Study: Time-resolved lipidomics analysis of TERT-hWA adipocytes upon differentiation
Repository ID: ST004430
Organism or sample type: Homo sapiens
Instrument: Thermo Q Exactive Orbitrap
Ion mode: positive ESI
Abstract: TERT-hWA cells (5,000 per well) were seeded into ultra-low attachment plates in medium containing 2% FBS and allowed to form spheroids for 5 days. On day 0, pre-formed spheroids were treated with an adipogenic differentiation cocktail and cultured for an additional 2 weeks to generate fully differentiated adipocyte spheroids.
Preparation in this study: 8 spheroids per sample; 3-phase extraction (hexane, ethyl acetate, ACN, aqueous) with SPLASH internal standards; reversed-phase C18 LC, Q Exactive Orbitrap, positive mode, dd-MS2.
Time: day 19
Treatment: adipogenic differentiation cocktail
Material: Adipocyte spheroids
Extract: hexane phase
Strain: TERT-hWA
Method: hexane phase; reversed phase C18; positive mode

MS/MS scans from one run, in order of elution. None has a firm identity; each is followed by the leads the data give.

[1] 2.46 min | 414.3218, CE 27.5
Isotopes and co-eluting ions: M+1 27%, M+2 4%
strong (>30%): 71.0864 [C5H11+] 85.1019 [C6H13+] 89.0604 121.0652 [C8H9O+] 133.0863 165.0914 [C10H13O2+] 271.1545 [C14H23O5+]
medium (5-30%): 57.0708 [C4H9+] 147.0809 [C10H11O+] 149.1176 [C7H17O3+] 177.1125 209.1176 [C12H17O3+] 247.2061 291.2325
Result: Likely formula C23H40O5 ([M+NH4]+, ion C23H44NO5+). Confidence 0.97.
Structure candidates for C23H40O5 [M+NH4]+, most likely first: CCCCCCC(C)(C)c1ccc(OCCOCCOCCOCCO)cc1: 0.30 | none of these: 0.70

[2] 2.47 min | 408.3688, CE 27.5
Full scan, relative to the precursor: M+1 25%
strong (>30%): 89.0604 133.0862 195.1231 [C8H19O5+] 251.0471
medium (5-30%): 80.9486 90.9773 97.0076 107.0709 [C4H11O3+] 149.1180 [C7H17O3+] 151.0967 [C6H15O4+] 164.9209 222.8800 224.8763 311.1053
Result: Best ion formula, uncertain: C22H50NO5+. Confidence 0.64.
Structure candidates for C22H46O5 [M+NH4]+, most likely first: 2-[2-[2-(2-tetradecoxyethoxy)ethoxy]ethoxy]ethanol, CCCCCCCCCCCCCCOCCOCCOCCOCCO: 0.39 | CCCCCCCCCCCCC(C)OCCOCCOCCOCCO (in silico): 0.03 | none of these: 0.58

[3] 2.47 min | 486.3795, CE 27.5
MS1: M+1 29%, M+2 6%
strong (>30%): 71.0863 [C5H11+] 89.0604 121.0653 [C8H9O+] 133.0863 164.9213 165.0915 [C10H13O2+] 209.1178 [C12H17O3+] 315.1808 [C16H27O6+]
medium (5-30%): 80.9486 85.1019 [C6H13+] 97.0067 149.1178 [C7H17O3+] 222.1423 486.3789 [C27H52NO6+ precursor]
Result: Likely formula C27H48O6 ([M+NH4]+, ion C27H52NO6+). Confidence 0.81.

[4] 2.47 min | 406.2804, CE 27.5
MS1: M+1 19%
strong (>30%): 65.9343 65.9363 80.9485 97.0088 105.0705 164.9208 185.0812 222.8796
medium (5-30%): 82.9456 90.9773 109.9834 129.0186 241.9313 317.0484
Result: Best ion formula, uncertain: C20H40NO7+. A better scan would help confirm this. Some main peaks are unassigned, so the spectrum may be mixed.

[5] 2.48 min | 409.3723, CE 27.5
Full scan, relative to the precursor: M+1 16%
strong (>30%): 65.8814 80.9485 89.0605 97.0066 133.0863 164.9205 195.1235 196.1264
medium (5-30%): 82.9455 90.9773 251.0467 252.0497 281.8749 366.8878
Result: Fragments with one fitting formula: 133.0863 C6H13O3+, 89.0605 C4H9O2+. Commonly read as 133.0863 (polyethylene glycol unit), 89.0605 (polyethylene glycol unit), though other structures fit. No formula scored well. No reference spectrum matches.

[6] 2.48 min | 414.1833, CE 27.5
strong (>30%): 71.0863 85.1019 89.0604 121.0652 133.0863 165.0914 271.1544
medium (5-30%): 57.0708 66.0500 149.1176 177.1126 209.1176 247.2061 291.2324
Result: Fragments with one fitting formula: 149.1176 C7H17O3+, 133.0863 C6H13O3+, 121.0652 C8H9O+, 89.0604 C4H9O2+, 85.1019 C6H13+, 71.0863 C5H11+. Commonly read as 133.0863 (polyethylene glycol unit), 89.0604 (polyethylene glycol unit), though other structures fit. No formula scored well. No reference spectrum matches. The spectrum may be mixed.

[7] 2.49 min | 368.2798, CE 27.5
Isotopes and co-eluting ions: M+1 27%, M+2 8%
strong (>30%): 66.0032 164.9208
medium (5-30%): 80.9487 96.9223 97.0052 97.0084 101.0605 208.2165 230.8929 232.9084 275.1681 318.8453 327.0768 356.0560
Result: Best ion formula, uncertain: C21H38NO4+. A better scan would help confirm this. Some main peaks are unassigned, so the spectrum may be mixed.

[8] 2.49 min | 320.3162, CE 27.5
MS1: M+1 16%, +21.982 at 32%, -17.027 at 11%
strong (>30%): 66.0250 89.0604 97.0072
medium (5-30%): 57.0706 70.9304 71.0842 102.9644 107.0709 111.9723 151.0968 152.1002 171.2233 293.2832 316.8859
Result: Best ion formula, uncertain: C18H42NO3+. A better scan would help confirm this. Some main peaks are unassigned, so the spectrum may be mixed.
